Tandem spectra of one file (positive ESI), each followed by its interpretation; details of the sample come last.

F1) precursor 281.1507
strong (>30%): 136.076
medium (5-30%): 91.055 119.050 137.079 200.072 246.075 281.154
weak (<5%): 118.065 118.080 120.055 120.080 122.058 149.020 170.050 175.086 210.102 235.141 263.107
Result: Likely formula C14H20N2O4 ([M+H]+, ion C14H21N2O4+). A better scan would help confirm this. Retention time: 2.4 min.
Assigned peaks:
  m/z 91.055 C7H7+
  m/z 119.050 C8H7O+
  m/z 136.076 C8H10NO+
  m/z 200.072 C12H10NO2+ loss of C2H11NO2

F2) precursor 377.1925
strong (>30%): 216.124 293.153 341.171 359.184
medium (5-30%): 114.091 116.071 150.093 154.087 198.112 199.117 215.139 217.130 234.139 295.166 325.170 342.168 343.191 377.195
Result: Likely formula C16H28N2O8 ([M+H]+, ion C16H29N2O8+). Retention time: 2.4 min.
Ranked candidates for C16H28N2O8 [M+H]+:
  0.09 CC(C)C(NCC(=O)C(O)C(O)C(O)CO)C(=O)N1CCCC1C(=O)O (in silico)
  0.05 CC(C)C(NCC1(O)OC(CO)C(O)C1O)C(=O)N1CCCC1C(=O)O (in silico)
  0.86 something else
Assigned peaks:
  m/z 114.091 C6H12NO+
  m/z 116.071 C5H10NO2+
  m/z 154.087 C8H12NO2+
  m/z 198.112 C10H16NO3+
  m/z 215.139 C10H19N2O3+
  m/z 216.124 C10H18NO4+
  m/z 295.166 C15H23N2O4+ loss of CH6O4
  m/z 341.171 C16H25N2O6+ loss of 2 H2O
  m/z 377.195 C16H29N2O8+ (precursor)

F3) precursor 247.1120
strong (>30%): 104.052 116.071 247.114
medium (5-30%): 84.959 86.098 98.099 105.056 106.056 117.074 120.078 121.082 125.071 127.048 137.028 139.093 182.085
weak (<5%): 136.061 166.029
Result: Ion formula probably C10H19N2O3S+. Retention time: 2.4 min.
Ranked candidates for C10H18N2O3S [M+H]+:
  0.38 Methionylproline, CSCCC(N)C(=O)N1CCCC1C(=O)O
  0.62 something else
Assigned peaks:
  m/z 116.071 C5H10NO2+
  m/z 125.071 C6H9N2O+
  m/z 137.028 C4H9O3S+
  m/z 182.085 C6H16NO3S+ loss of C4H3N
  m/z 247.114 C10H19N2O3S+ (precursor)

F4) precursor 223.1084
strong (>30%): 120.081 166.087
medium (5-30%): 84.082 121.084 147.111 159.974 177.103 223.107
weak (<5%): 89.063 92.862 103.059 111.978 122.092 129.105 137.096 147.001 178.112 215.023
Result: Likely Glycyl-phenylalanine, NCC(=O)NC(Cc1ccccc1)C(=O)O or a close isomer (C11H14N2O3, [M+H]+). A better scan would help confirm this. Retention time: 2.4 min.
Ranked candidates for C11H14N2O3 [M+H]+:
  0.84 Glycyl-phenylalanine, NCC(=O)NC(Cc1ccccc1)C(=O)O
  0.16 something else
Assigned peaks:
  m/z 120.081 C8H10N+
  m/z 166.087 C9H12NO2+ loss of C2H3NO
  m/z 177.103 C10H13N2O+ loss of CH2O2
  m/z 223.107 C11H15N2O3+ (precursor)

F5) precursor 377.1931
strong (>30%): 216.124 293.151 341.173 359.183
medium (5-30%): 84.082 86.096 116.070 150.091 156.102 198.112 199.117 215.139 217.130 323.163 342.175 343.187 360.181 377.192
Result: Likely formula C16H28N2O8 ([M+H]+, ion C16H29N2O8+). Retention time: 2.4 min.
Ranked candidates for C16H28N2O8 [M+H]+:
  0.09 CC(C)C(NCC(=O)C(O)C(O)C(O)CO)C(=O)N1CCCC1C(=O)O (in silico)
  0.05 CC(C)C(NCC1(O)OC(CO)C(O)C1O)C(=O)N1CCCC1C(=O)O (in silico)
  0.86 something else
Assigned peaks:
  m/z 86.096 C5H12N+
  m/z 116.070 C5H10NO2+
  m/z 156.102 C8H14NO2+
  m/z 198.112 C10H16NO3+
  m/z 215.139 C10H19N2O3+
  m/z 216.124 C10H18NO4+
  m/z 293.151 C15H21N2O4+ loss of CH8O4
  m/z 359.183 C16H27N2O7+ loss of H2O
  m/z 377.192 C16H29N2O8+ (precursor)

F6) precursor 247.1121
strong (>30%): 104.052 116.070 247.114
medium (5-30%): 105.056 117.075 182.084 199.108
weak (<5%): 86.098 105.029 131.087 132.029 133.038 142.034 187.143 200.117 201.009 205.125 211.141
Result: Likely Methionylproline, CSCCC(N)C(=O)N1CCCC1C(=O)O or a close isomer (C10H18N2O3S, [M+H]+). Likely class: Carboxylic acids and derivatives. Retention time: 2.4 min.
Ranked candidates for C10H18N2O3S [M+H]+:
  0.75 Methionylproline, CSCCC(N)C(=O)N1CCCC1C(=O)O
  0.25 something else
Assigned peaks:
  m/z 104.052 C4H10NS+
  m/z 116.070 C5H10NO2+
  m/z 182.084 C6H16NO3S+ loss of C4H3N
  m/z 199.108 C9H15N2O3+ loss of CH4S
  m/z 247.114 C10H19N2O3S+ (precursor)

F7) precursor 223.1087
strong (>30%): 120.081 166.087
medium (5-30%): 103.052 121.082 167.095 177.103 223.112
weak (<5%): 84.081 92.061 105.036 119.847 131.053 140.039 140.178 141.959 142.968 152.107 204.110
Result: Likely Glycyl-phenylalanine, NCC(=O)NC(Cc1ccccc1)C(=O)O or a close isomer (C11H14N2O3, [M+H]+). Likely class: Carboxylic acids and derivatives. Retention time: 2.4 min.
Ranked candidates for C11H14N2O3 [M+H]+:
  0.89 Glycyl-phenylalanine, NCC(=O)NC(Cc1ccccc1)C(=O)O
  0.11 something else
Assigned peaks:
  m/z 84.081 C5H10N+
  m/z 120.081 C8H10N+
  m/z 166.087 C9H12NO2+ loss of C2H3NO
  m/z 167.095 C9H13NO2+•
  m/z 177.103 C10H13N2O+ loss of CH2O2

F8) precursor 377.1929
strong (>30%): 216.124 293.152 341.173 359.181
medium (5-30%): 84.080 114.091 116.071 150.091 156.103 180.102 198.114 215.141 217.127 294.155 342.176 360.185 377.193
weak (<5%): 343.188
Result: Likely formula C16H28N2O8 ([M+H]+, ion C16H29N2O8+). Likely class: Carboxylic acids and derivatives. Retention time: 2.5 min.
Ranked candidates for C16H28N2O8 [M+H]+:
  0.09 CC(C)C(NCC(=O)C(O)C(O)C(O)CO)C(=O)N1CCCC1C(=O)O (in silico)
  0.05 CC(C)C(NCC1(O)OC(CO)C(O)C1O)C(=O)N1CCCC1C(=O)O (in silico)
  0.86 something else
Assigned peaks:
  m/z 84.080 C5H10N+
  m/z 114.091 C6H12NO+
  m/z 116.071 C5H10NO2+
  m/z 150.091 C9H12NO+
  m/z 156.103 C8H14NO2+
  m/z 180.102 C10H14NO2+
  m/z 216.124 C10H18NO4+
  m/z 341.173 C16H25N2O6+ loss of 2 H2O
  m/z 359.181 C16H27N2O7+ loss of H2O
  m/z 377.193 C16H29N2O8+ (precursor)

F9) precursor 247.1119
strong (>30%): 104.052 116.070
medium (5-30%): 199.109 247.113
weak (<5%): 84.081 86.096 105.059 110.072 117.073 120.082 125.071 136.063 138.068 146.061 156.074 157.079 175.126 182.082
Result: Likely Methionylproline, CSCCC(N)C(=O)N1CCCC1C(=O)O or a close isomer (C10H18N2O3S, [M+H]+). Likely class: Carboxylic acids and derivatives. Retention time: 2.5 min.
Ranked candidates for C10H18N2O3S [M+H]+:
  0.75 Methionylproline, CSCCC(N)C(=O)N1CCCC1C(=O)O
  0.25 something else
Assigned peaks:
  m/z 104.052 C4H10NS+
  m/z 116.070 C5H10NO2+
  m/z 247.113 C10H19N2O3S+ (precursor)

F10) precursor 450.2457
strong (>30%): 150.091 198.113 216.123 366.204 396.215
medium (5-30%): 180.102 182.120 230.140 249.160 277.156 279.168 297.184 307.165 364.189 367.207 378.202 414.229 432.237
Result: Likely formula C19H35N3O9 ([M+H]+, ion C19H36N3O9+). Likely class: Carboxylic acids and derivatives. A better scan would help confirm this. Retention time: 2.5 min.
Assigned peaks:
  m/z 150.091 C9H12NO+
  m/z 180.102 C10H14NO2+
  m/z 198.113 C10H16NO3+
  m/z 216.123 C10H18NO4+
  m/z 230.140 C11H20NO4+
  m/z 297.184 C18H23N3O+•
  m/z 307.165 C16H23N2O4+
  m/z 366.204 C18H28N3O5+ loss of CH8O4
  m/z 378.202 C19H28N3O5+ loss of H8O4
  m/z 396.215 C19H30N3O6+ loss of 3 H2O

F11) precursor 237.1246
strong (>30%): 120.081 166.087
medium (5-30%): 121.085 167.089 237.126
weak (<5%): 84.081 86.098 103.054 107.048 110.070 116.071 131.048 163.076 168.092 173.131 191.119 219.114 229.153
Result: Likely formula C12H16N2O3 ([M+H]+, ion C12H17N2O3+). Likely class: Carboxylic acids and derivatives. A better scan would help confirm this. Retention time: 2.5 min.
Ranked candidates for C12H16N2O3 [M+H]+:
  0.23 Ala-phe, CC(N)C(=O)NC(Cc1ccccc1)C(=O)O
  0.05 beta-Ala-Phe, NCCC(=O)NC(Cc1ccccc1)C(=O)O
  0.72 something else
Assigned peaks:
  m/z 86.098 C5H12N+
  m/z 116.071 C5H10NO2+
  m/z 120.081 C8H10N+
  m/z 166.087 C9H12NO2+ loss of C3H5NO
  m/z 237.126 C12H17N2O3+ (precursor)

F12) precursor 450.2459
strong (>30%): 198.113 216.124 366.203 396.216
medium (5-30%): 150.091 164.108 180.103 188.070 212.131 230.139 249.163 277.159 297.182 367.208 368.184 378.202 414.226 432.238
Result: Likely formula C19H35N3O9 ([M+H]+, ion C19H36N3O9+). A better scan would help confirm this. Retention time: 2.5 min.
Assigned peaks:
  m/z 150.091 C9H12NO+
  m/z 164.108 C10H14NO+
  m/z 180.103 C10H14NO2+
  m/z 198.113 C10H16NO3+
  m/z 212.131 C14H16N2+•
  m/z 216.124 C10H18NO4+
  m/z 230.139 C11H20NO4+
  m/z 297.182 C15H25N2O4+
  m/z 366.203 C18H28N3O5+ loss of CH8O4
  m/z 378.202 C19H28N3O5+ loss of H8O4

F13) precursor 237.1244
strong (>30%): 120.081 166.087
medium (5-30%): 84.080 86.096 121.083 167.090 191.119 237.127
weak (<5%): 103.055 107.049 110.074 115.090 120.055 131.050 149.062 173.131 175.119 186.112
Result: Likely formula C12H16N2O3 ([M+H]+, ion C12H17N2O3+). Likely class: Carboxylic acids and derivatives. A better scan would help confirm this. Retention time: 2.5 min.
Ranked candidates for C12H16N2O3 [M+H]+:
  0.23 Ala-phe, CC(N)C(=O)NC(Cc1ccccc1)C(=O)O
  0.05 beta-Ala-Phe, NCCC(=O)NC(Cc1ccccc1)C(=O)O
  0.72 something else
Assigned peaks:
  m/z 86.096 C5H12N+
  m/z 103.055 C8H7+
  m/z 120.081 C8H10N+
  m/z 166.087 C9H12NO2+ loss of C3H5NO
  m/z 191.119 C11H15N2O+ loss of CH2O2

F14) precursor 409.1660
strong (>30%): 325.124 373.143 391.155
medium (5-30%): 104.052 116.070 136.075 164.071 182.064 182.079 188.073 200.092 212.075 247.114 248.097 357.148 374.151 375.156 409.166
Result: Precursor loses H2O to 391.155, 2 H2O to 373.143. Fragments with one fitting formula: 116.070 C5H10NO2+. No confident formula. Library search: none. Retention time: 2.5 min.

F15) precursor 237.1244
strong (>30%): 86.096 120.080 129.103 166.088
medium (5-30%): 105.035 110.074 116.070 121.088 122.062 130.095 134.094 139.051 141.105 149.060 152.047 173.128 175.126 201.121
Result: [M+H]+ of C12H16N2O3; a weak lead is Ala-phe, CC(N)C(=O)NC(Cc1ccccc1)C(=O)O or something close to it. Likely class: Carboxylic acids and derivatives. Retention time: 2.5 min.
Ranked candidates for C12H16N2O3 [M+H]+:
  0.43 Ala-phe, CC(N)C(=O)NC(Cc1ccccc1)C(=O)O
  0.08 beta-Ala-Phe, NCCC(=O)NC(Cc1ccccc1)C(=O)O
  0.49 something else
Assigned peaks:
  m/z 86.096 C5H12N+
  m/z 105.035 C7H5O+
  m/z 116.070 C5H10NO2+
  m/z 120.080 C8H10N+
  m/z 121.088 C8H11N+•
  m/z 129.103 C6H13N2O+
  m/z 149.060 C9H9O2+ loss of C3H8N2O

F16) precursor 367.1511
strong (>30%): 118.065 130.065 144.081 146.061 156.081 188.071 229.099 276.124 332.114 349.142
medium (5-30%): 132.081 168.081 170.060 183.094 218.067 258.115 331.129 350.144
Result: Composition C17H23N2O7+; not identified further. Likely class: Nucleoside and nucleotide analogues. Retention time: 2.5 min.
Assigned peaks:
  m/z 118.065 C8H8N+
  m/z 130.065 C9H8N+
  m/z 132.081 C9H10N+
  m/z 144.081 C10H10N+
  m/z 146.061 C9H8NO+
  m/z 156.081 C11H10N+
  m/z 168.081 C12H10N+
  m/z 170.060 C11H8NO+
  m/z 188.071 C11H10NO2+
  m/z 218.067 C8H12NO6+
  m/z 276.124 C15H18NO4+ loss of C2H5NO3
  m/z 331.129 C17H19N2O5+ loss of 2 H2O
  m/z 332.114 C17H18NO6+ loss of H2O + NH3

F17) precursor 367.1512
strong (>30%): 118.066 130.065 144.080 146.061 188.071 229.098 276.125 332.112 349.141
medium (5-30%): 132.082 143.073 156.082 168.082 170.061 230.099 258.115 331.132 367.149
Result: [M+H]+ of C17H22N2O7; best candidate, uncertain: 1-beta-D-Glucopyranosyl-L-tryptophan, NC(Cc1cn(C2OC(CO)C(O)C(O)C2O)c2ccccc12)C(=O)O. Likely class: Nucleoside and nucleotide analogues. Retention time: 2.6 min.
Ranked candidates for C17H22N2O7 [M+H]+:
  0.68 1-beta-D-Glucopyranosyl-L-tryptophan, NC(Cc1cn(C2OC(CO)C(O)C(O)C2O)c2ccccc12)C(=O)O
  0.09 Tryptophan 2-C-mannoside, NC(Cc1c(C2OC(CO)C(O)C(O)C2O)[nH]c2ccccc12)C(=O)O
  0.23 something else
Assigned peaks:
  m/z 118.066 C8H8N+
  m/z 130.065 C9H8N+
  m/z 132.082 C9H10N+
  m/z 143.073 C10H9N+•
  m/z 144.080 C10H10N+
  m/z 146.061 C9H8NO+
  m/z 168.082 C12H10N+
  m/z 188.071 C11H10NO2+
  m/z 229.098 C13H13N2O2+
  m/z 332.112 C17H18NO6+ loss of H2O + NH3
  m/z 349.141 C17H21N2O6+ loss of H2O
  m/z 367.149 C17H23N2O7+ (precursor)

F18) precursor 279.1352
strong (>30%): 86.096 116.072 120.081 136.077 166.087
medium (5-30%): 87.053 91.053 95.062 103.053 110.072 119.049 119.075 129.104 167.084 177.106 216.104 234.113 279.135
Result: Composition C14H19N2O4+; not identified further. Retention time: 2.6 min.

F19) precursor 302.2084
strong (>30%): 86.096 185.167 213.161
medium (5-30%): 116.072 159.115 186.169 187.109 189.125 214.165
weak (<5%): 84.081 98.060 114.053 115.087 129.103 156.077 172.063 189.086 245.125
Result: Composition C14H28N3O4+; not identified further. A better scan would help confirm this. Retention time: 2.6 min.

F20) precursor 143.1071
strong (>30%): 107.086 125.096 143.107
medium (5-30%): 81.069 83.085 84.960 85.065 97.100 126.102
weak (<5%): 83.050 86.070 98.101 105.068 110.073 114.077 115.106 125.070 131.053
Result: Likely formula C8H14O2 ([M+H]+, ion C8H15O2+). A better scan would help confirm this. Retention time: 2.6 min.
Ranked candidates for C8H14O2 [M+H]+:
  0.09 gamma-Octanolactone, CCCCC1CCC(=O)O1
  0.04 3,6-Octanedione, CCC(=O)CCC(=O)CC
  0.03 6-methylheptane-2,5-dione, CC(=O)CCC(=O)C(C)C
  0.03 3-methylheptane-2,6-dione, CC(=O)CCC(C)C(C)=O
  0.03 2,5-Octanedione, CCCC(=O)CCC(C)=O
  0.78 something else
Assigned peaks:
  m/z 83.050 C5H7O+ loss of C3H8O
  m/z 83.085 C6H11+ loss of C2H4O2
  m/z 85.065 C5H9O+ loss of C3H6O
  m/z 97.100 C7H13+ loss of CH2O2
  m/z 107.086 C8H11+ loss of 2 H2O
  m/z 125.096 C8H13O+ loss of H2O
  m/z 143.107 C8H15O2+ (precursor)

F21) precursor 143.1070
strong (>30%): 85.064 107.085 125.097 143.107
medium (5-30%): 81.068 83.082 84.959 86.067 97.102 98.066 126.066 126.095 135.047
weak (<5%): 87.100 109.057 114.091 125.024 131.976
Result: Composition C8H15O2+; not identified further. A better scan would help confirm this. Retention time: 2.6 min.
Assigned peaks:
  m/z 97.102 C7H13+ loss of CH2O2
  m/z 107.085 C8H11+ loss of 2 H2O
  m/z 125.097 C8H13O+ loss of H2O
  m/z 143.107 C8H15O2+ (precursor)

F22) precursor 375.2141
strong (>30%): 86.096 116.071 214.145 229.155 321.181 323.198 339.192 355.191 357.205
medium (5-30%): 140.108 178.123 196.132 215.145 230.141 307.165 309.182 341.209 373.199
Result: Likely formula C17H30N2O7 ([M+H]+, ion C17H31N2O7+). Retention time: 2.6 min.
Assigned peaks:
  m/z 86.096 C5H12N+
  m/z 116.071 C5H10NO2+
  m/z 140.108 C8H14NO+
  m/z 178.123 C11H16NO+
  m/z 229.155 C11H21N2O3+
  m/z 230.141 C14H18N2O+•
  m/z 307.165 C16H23N2O4+ loss of CH8O3
  m/z 309.182 C16H25N2O4+ loss of CH6O3
  m/z 321.181 C17H25N2O4+ loss of 3 H2O
  m/z 339.192 C17H27N2O5+ loss of 2 H2O

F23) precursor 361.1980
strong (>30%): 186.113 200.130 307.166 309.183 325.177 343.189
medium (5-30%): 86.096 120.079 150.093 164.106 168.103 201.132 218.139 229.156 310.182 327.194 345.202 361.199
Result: Composition C16H29N2O7+; not identified further. A better scan would help confirm this. Retention time: 2.7 min.

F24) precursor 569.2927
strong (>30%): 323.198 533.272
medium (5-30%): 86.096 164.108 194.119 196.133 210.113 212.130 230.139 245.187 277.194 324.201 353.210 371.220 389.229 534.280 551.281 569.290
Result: Precursor loses H2O to 551.281, 2 H2O to 533.272, C6H12O6 to 389.229, C12H20O10 to 245.187. Fragments with one fitting formula: 164.108 C10H14NO+, 86.096 C5H12N+. No confident formula. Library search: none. Retention time: 2.7 min.

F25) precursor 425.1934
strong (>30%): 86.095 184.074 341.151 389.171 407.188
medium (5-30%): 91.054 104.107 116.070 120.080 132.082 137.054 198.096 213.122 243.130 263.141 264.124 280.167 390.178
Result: Precursor loses 2 H2O to 389.171, C6H10O5 to 263.141. Fragments with one fitting formula: 116.070 C5H10NO2+, 104.107 C5H14NO+, 91.054 C7H7+. Often a marker: 104.107 (choline), 91.054 (benzyl or tropylium); isomers are possible. No confident formula. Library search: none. Retention time: 2.8 min.

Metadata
Species: Homo sapiens
MS platform: maXis
Preparation in this study: Stool extracted with 90% ethanol, diluted 2x, injected in 50% methanol; C18 reversed-phase UHPLC, Bruker maXis Impact QTOF, positive mode LC-MS/MS.
Extract: 90% ethanol
Treatment: antibiotic use: <6 months
Clinical group: rotavirus vaccine responder
Material: stool
Cesarean delivery: No
Title: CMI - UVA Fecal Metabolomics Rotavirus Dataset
Tags: CMI, GNPS, Fecal, Metabolomics
MassIVE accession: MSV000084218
